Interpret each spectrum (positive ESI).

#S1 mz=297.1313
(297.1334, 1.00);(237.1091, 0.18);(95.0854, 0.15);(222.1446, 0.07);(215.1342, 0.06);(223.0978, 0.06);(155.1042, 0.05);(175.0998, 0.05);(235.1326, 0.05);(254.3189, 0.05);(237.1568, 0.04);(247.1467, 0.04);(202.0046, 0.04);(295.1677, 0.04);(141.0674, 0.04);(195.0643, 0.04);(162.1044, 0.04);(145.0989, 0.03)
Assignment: Losses from the precursor: C2H4O2 to 237.1091. Fragments with one fitting formula: 95.0854 C7H11+. tR 260 s.

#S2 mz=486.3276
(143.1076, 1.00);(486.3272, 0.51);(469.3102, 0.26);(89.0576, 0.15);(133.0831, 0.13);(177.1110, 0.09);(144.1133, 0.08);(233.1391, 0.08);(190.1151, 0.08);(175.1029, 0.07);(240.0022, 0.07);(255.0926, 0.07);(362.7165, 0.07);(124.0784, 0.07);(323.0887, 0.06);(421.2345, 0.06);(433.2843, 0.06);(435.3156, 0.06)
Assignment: Tentative composition C22H48NO10+. This ion alone may not settle the call. tR 260 s.

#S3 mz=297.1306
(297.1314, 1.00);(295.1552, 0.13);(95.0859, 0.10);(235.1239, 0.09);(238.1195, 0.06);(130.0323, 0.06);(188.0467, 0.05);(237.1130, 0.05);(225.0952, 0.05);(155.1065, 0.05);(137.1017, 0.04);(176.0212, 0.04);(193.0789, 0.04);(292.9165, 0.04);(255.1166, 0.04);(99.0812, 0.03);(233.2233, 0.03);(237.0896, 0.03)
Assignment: Composition C13H22NaO6+; not identified further. A better scan would help confirm this. tR 260 s.

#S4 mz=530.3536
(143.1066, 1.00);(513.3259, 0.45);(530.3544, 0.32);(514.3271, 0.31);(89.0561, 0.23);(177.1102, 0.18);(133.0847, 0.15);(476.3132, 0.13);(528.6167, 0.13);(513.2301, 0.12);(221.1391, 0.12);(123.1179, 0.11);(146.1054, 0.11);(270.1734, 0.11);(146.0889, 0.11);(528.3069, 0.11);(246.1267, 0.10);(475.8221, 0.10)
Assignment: Ion C24H52NO11+, likely [M+NH4]+ of C24H48O11; structure open. A better scan would help confirm this. tR 261 s.
Chance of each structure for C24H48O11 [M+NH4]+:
- CCCCCC(=O)OCCOCCOCCOCCOCCOCCOCCOCCOCCO: 39%
- CCC(C)CC(=O)OCCOCCOCCOCCOCCOCCOCCOCCOCCO (in silico): 6%
- something else: 55%

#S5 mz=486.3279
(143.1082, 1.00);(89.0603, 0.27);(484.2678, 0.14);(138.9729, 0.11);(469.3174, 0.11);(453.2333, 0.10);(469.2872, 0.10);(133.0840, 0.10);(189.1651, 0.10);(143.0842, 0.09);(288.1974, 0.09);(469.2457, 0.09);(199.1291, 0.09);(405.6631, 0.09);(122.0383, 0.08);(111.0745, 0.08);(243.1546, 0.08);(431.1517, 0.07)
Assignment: Composition C22H48NO10+; not identified further. A better scan would help confirm this. Some main peaks are unassigned, so the spectrum may be mixed. tR 261 s.

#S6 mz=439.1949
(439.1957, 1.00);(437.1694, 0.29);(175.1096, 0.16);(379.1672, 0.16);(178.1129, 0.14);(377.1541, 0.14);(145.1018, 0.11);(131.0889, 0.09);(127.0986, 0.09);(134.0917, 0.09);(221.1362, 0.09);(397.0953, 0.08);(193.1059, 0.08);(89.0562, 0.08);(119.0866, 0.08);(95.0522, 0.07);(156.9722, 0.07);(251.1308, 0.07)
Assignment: Tentative composition C20H32NaO9+. A better scan would help confirm this. tR 262 s.

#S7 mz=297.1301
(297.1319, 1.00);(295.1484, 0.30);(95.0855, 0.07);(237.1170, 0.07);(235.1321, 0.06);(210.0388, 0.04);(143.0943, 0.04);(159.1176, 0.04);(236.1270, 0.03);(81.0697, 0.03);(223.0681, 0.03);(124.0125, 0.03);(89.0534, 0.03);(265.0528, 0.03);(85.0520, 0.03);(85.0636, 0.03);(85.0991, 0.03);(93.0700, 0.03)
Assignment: Composition C13H22NaO6+; not identified further. A better scan would help confirm this. tR 262 s.

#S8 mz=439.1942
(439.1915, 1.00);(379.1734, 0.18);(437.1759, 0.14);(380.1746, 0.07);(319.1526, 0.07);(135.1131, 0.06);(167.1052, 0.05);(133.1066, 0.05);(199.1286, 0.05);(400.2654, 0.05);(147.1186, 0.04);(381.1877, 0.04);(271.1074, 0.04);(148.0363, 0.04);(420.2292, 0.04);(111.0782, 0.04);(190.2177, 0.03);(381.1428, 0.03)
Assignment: Tentative composition C20H32NaO9+. A better scan would help confirm this. tR 262 s.

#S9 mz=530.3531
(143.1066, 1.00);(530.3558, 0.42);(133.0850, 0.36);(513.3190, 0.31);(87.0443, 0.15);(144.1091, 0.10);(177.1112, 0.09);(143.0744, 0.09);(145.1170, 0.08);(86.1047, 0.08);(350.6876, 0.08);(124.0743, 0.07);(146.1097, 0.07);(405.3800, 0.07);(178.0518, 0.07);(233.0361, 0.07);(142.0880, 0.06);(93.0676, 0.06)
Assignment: Tentative composition C24H52NO11+. tR 262 s.

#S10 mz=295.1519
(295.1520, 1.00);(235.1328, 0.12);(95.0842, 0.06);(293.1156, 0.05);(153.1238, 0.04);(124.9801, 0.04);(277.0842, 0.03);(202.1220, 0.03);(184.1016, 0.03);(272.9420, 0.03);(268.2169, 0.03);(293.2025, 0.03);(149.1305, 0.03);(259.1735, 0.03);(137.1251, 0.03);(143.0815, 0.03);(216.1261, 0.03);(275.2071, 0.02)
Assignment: Tentative composition C14H24NaO5+. tR 263 s.

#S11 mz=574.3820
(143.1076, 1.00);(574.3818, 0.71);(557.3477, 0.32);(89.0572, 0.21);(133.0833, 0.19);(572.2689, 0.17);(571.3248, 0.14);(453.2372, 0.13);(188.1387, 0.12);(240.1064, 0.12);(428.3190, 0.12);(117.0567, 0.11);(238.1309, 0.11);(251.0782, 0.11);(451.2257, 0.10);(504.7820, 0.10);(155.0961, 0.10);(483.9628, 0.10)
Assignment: Composition C26H56NO12+; not identified further. A better scan would help confirm this. tR 263 s.

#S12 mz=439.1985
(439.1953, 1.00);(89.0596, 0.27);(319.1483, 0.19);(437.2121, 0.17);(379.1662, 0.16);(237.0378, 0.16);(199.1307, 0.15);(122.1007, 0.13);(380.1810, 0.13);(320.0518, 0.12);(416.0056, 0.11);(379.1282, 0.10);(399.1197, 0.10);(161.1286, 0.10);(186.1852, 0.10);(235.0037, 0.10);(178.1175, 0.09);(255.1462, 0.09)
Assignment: Fragments with one fitting formula: 89.0596 C4H9O2+. Often a marker: 89.0596 (polyethylene glycol unit); isomers are possible. tR 264 s.

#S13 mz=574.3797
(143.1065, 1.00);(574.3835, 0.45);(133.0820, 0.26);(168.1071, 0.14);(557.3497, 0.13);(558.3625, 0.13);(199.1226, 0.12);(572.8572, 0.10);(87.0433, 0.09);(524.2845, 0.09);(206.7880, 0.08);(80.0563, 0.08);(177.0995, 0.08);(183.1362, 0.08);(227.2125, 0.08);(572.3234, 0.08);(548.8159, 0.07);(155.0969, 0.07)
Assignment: Tentative composition C26H56NO12+. tR 265 s.

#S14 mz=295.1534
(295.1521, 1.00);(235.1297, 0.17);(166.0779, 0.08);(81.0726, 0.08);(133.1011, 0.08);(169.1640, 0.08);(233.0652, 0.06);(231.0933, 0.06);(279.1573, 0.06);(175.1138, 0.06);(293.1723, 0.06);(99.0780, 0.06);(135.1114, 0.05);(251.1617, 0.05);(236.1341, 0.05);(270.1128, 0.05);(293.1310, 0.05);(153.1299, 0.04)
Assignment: Tentative composition C14H24NaO5+. A better scan would help confirm this. tR 266 s.

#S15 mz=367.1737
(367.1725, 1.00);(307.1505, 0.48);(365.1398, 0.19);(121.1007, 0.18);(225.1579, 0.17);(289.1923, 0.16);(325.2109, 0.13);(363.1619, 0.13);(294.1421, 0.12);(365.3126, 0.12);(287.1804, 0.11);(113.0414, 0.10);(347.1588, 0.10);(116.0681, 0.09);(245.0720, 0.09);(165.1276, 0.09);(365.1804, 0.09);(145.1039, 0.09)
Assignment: Tentative composition C17H28NaO7+. A better scan would help confirm this. tR 268 s.

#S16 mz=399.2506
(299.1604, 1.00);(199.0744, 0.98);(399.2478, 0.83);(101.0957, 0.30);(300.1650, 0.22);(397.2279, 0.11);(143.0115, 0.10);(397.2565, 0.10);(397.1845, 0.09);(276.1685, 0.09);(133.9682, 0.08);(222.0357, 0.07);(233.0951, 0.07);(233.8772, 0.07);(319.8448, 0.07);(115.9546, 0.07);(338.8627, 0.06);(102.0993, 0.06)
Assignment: Tentatively Tri(butoxyethyl)phosphate, CCCCOCCOP(=O)(OCCOCCCC)OCCOCCCC or a related isomer (C18H39O7P, [M+H]+). tR 270 s.

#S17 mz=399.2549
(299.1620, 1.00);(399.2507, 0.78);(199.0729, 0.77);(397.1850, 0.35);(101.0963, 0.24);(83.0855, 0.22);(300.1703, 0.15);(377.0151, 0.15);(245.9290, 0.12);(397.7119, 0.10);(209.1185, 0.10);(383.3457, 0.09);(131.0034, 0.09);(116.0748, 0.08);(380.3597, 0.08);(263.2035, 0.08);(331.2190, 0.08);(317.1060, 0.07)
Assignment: Fragments with one fitting formula: 101.0963 C6H13O+, 83.0855 C6H11+. tR 274 s.

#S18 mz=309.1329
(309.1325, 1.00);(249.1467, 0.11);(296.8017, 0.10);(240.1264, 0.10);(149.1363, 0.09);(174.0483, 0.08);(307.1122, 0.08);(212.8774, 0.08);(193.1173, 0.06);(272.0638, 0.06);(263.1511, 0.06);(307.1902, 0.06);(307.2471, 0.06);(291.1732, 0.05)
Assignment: Tentative composition C14H22NaO6+. A better scan would help confirm this. tR 274 s.

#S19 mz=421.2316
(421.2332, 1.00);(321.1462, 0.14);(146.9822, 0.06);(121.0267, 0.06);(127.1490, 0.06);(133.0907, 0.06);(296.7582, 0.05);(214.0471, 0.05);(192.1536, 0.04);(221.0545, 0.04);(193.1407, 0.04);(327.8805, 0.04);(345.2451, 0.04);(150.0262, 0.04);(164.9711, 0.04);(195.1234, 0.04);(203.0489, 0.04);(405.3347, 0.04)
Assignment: Tentative composition C18H39NaO7P+. tR 275 s.

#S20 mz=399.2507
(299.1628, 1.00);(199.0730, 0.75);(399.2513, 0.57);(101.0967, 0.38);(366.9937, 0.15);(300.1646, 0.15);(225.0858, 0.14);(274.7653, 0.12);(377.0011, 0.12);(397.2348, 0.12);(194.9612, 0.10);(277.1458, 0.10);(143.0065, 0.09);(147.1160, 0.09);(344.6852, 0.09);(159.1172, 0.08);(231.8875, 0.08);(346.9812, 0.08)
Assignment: Tentatively Tri(butoxyethyl)phosphate, CCCCOCCOP(=O)(OCCOCCCC)OCCOCCCC or a related isomer (C18H39O7P, [M+H]+). tR 275 s.
Chance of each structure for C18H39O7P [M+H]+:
- Tri(butoxyethyl)phosphate, CCCCOCCOP(=O)(OCCOCCCC)OCCOCCCC: 56%
- tris[1-(2-methylpropoxy)ethyl] phosphate, CC(C)COC(C)OP(=O)(OC(C)OCC(C)C)OC(C)OCC(C)C: 8%
- something else: 36%

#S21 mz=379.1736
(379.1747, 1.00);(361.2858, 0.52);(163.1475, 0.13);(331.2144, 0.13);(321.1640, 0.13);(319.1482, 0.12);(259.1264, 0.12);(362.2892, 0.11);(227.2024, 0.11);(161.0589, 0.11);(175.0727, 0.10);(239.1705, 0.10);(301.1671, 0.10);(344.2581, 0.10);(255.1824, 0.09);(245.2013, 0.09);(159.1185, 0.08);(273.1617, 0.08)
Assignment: Tentative composition C20H27O7+. A better scan would help confirm this. tR 276 s.

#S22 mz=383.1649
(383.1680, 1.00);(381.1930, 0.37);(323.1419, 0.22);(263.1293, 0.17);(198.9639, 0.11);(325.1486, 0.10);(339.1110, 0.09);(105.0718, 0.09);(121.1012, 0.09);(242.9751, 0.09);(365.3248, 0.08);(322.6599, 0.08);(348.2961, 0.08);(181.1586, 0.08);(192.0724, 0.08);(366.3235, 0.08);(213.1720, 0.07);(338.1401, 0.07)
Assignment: Tentative composition C17H28NaO8+. A better scan would help confirm this. tR 278 s.

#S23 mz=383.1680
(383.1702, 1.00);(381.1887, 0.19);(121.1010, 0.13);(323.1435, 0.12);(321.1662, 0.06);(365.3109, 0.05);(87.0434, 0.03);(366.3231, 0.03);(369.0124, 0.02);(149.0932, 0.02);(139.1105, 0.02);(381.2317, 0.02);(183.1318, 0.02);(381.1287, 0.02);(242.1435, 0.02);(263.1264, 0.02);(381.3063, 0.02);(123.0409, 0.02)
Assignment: Fragments with one fitting formula: 121.1010 C9H13+, 87.0434 C4H7O2+. tR 279 s.

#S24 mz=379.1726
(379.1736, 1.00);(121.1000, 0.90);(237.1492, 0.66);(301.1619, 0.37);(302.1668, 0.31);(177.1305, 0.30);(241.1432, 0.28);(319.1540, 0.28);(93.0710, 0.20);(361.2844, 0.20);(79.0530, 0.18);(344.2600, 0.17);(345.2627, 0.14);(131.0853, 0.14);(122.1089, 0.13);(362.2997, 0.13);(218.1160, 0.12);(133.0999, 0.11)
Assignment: Composition C20H27O7+; not identified further. A better scan would help confirm this. tR 279 s.

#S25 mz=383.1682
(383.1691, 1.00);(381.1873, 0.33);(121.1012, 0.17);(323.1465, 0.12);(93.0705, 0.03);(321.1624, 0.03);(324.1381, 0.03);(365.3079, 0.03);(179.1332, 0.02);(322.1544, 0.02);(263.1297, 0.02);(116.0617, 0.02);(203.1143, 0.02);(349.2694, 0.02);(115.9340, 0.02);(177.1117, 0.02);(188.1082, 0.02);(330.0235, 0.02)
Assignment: Tentative composition C17H28NaO8+. A better scan would help confirm this. tR 280 s.

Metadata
Organism: Homo sapiens
Instrument: maXis
Study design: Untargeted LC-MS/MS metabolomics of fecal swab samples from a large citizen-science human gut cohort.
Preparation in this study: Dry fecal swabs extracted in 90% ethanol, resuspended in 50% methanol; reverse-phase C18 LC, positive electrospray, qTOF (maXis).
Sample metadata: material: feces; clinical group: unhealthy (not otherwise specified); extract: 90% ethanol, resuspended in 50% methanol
Title: AmericanGut3K dataset
Tags: Fecal
